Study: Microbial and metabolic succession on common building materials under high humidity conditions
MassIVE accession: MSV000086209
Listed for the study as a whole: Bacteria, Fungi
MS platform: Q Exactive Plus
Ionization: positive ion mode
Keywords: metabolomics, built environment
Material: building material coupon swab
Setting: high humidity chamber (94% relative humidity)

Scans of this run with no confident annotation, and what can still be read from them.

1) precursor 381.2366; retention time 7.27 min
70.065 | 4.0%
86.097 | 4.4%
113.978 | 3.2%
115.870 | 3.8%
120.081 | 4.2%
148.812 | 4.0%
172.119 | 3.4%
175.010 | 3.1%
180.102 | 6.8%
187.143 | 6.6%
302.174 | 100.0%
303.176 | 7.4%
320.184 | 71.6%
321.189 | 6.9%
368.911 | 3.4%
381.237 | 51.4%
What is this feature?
Tentative formulas, best first: C20H33N2O5+ (64% of fragment height). The first would be C20H32N2O5 as [M+H]+. Under C20H33N2O5+: peaks explained: 320.184 C18H26NO4+, 302.174 C18H24NO3+, 187.143 C9H19N2O2+, 180.102 C10H14NO2+, 120.081 C8H10N+, 86.097 C5H12N+, 70.065 C4H8N+.

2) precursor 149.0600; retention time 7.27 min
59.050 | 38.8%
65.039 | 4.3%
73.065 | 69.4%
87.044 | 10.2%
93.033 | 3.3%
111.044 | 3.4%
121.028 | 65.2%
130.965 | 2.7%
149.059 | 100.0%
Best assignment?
C9H9O2+; most likely C9H8O2 as [M+H]+. No structure assigned.

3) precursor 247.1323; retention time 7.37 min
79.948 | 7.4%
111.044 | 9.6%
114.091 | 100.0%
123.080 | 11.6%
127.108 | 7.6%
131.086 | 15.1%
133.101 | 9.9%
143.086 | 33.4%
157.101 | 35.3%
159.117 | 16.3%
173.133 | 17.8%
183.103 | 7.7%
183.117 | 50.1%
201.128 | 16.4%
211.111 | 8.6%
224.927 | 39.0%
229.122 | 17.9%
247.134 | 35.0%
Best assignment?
Composition C15H19O3+; not identified further. Confidence 0.98.
Fragment ions: 111.044 = C6H7O2+ | 123.080 = C8H11O+ | 131.086 = C10H11+ | 133.101 = C10H13+ | 143.086 = C11H11+ | 157.101 = C12H13+ | 159.117 = C12H15+ | 173.133 = C13H17+ | 183.117 = C14H15+ | 201.128 = C14H17O+ | 211.111 = C15H15O+ | 229.122 = C15H17O2+ | 247.134 = C15H19O3+ (precursor)

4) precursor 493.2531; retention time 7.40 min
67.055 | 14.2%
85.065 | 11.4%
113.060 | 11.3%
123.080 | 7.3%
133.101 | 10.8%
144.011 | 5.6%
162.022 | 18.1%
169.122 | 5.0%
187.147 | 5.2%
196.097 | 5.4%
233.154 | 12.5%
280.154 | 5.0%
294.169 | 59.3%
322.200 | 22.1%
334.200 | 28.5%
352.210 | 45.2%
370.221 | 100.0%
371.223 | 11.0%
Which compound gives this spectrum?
By mass alone: 133.101 C10H13+, 123.080 C8H11O+, 113.060 C6H9O2+, 85.065 C5H9O+, 67.055 C5H7+. Tentative formulas, best first: C25H37N2O8+ (97% of fragment height).

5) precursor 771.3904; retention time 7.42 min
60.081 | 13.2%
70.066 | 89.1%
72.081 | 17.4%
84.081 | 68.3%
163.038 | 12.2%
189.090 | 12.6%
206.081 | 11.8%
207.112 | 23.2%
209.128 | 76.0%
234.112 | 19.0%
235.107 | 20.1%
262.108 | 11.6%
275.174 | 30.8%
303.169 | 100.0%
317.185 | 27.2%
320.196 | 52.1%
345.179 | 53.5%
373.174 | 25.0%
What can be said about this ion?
By mass alone: 84.081 C5H10N+, 72.081 C4H10N+, 70.066 C4H8N+, 60.081 C3H10N+.

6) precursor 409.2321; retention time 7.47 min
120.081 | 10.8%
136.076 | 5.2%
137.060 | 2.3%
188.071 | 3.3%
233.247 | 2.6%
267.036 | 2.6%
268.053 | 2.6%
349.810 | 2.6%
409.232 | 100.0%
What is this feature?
By mass alone: 137.060 C8H9O2+, 136.076 C8H10NO+, 120.081 C8H10N+. Tentative formulas, best first: C21H33N2O6+ (58% of fragment height).

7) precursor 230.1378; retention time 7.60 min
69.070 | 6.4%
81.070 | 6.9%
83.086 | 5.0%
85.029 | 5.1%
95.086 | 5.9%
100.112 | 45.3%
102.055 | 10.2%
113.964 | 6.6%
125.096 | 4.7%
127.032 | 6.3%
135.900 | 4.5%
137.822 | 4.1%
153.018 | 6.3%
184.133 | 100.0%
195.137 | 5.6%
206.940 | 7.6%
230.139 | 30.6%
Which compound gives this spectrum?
Tentatively 2-(cyclohexylamino)pentanedioic acid, O=C(O)CCC(NC1CCCCC1)C(=O)O (C11H19NO4, [M+H]+). Confidence 0.59.
Fragment ions: 69.070 = C5H9+ | 81.070 = C6H9+ | 83.086 = C6H11+ | 85.029 = C4H5O2+ | 95.086 = C7H11+ | 100.112 = C6H14N+ | 102.055 = C4H8NO2+ | 125.096 = C8H13O+ | 184.133 = C10H18NO2+ | 230.139 = C11H20NO4+ (precursor)
Structure candidates for C11H19NO4 [M+H]+, most likely first: 2-(cyclohexylamino)pentanedioic acid, O=C(O)CCC(NC1CCCCC1)C(=O)O (59%) | something else (41%)

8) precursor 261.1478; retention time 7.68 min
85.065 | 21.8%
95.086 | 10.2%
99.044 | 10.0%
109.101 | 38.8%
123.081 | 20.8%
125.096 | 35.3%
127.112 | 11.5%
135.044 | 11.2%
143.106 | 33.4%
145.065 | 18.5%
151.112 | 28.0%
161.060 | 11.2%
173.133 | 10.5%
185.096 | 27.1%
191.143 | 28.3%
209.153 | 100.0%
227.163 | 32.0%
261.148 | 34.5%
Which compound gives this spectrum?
Composition C16H21O3+; not identified further. Confidence 0.96.
Fragment ions: 85.065 = C5H9O+ | 95.086 = C7H11+ | 99.044 = C5H7O2+ | 109.101 = C8H13+ | 123.081 = C8H11O+ | 125.096 = C8H13O+ | 127.112 = C8H15O+ | 135.044 = C8H7O2+ | 143.106 = C8H15O2+ | 145.065 = C10H9O+ | 151.112 = C10H15O+ | 161.060 = C10H9O2+ | 173.133 = C13H17+ | 185.096 = C13H13O+ | 191.143 = C13H19O+ | 261.148 = C16H21O3+ (precursor)
